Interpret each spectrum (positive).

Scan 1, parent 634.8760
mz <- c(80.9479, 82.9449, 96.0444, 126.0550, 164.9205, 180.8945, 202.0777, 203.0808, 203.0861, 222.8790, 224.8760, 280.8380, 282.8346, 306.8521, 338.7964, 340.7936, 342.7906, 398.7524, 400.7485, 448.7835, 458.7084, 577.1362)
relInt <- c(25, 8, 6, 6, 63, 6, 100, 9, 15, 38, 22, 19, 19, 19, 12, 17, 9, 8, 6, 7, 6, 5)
Low-mass fragments fit 126.0550 C6H8NO2+, 96.0444 C5H6NO+. It comes off at 0.8 min.

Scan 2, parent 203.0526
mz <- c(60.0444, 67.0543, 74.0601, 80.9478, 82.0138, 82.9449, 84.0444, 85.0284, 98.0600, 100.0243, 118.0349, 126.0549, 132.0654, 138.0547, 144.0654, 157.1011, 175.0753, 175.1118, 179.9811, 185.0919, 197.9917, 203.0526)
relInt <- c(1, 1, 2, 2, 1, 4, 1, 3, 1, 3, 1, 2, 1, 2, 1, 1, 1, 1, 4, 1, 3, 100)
Low-mass fragments fit 138.0547 C7H8NO2+, 126.0549 C6H8NO2+, 98.0600 C5H8NO+, 84.0444 C4H6NO+, 60.0444 C2H6NO+. Commonly read as 84.0444 (glutamate or glutamine fragment), though other structures fit. It comes off at 0.8 min.

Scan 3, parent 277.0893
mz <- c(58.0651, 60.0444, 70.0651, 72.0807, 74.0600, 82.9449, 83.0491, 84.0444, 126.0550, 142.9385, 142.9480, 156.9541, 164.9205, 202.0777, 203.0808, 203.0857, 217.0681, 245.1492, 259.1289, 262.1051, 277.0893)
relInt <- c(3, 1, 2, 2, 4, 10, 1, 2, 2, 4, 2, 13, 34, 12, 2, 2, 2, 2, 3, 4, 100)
Low-mass fragments fit 126.0550 C6H8NO2+, 84.0444 C4H6NO+, 74.0600 C3H8NO+, 72.0807 C4H10N+, 58.0651 C3H8N+. It comes off at 0.8 min.

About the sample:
Acquired on: Orbitrap Exploris 120
Preparation in this study: Positive mode LC-MS/MS on an Orbitrap Exploris 120, data-dependent MS2 acquisition.
Method: positive mode, MS2, Orbitrap Exploris 120
Material: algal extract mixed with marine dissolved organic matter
Dataset: DOM Interlab LCMS Study - Lab 19
Keywords: Marine DOM, Algal Extract, Interlab LCMS Study
